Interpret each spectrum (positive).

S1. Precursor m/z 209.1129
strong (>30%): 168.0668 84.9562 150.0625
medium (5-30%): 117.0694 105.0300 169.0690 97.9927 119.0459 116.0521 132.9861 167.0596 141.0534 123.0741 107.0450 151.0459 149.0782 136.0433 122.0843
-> No confident formula. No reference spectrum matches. RT 5.2 min.

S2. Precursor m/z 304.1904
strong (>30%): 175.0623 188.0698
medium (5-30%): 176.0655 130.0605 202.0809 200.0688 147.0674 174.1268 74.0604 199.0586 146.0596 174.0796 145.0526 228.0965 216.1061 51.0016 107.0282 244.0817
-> The ion is C18H26NO3+. Some main peaks are unassigned, so the spectrum may be mixed. RT 8.8 min.

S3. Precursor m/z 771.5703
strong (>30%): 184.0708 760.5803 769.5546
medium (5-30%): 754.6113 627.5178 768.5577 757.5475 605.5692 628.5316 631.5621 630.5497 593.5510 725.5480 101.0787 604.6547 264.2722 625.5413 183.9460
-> Best ion formula, uncertain: C43H81NO8P+. What was isolated is the M+1 isotope of that ion. Estimated probability 0.66. RT 9.4 min.

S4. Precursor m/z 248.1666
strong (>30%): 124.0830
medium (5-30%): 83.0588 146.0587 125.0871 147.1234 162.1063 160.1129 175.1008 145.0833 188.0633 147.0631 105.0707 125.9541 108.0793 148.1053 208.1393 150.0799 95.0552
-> Fragments with one fitting formula: 105.0707 C8H9+. No confident formula. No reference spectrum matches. RT 11.4 min.

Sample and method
Source given for the study: Homo sapiens
Mass spectrometer: maXis
Study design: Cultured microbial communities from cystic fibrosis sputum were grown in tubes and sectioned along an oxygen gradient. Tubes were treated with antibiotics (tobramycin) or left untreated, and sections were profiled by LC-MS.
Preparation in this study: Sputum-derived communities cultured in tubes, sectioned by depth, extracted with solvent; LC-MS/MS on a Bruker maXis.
This injection: material: sputum culture section
Title: 3D WinCF Tubes
Accession: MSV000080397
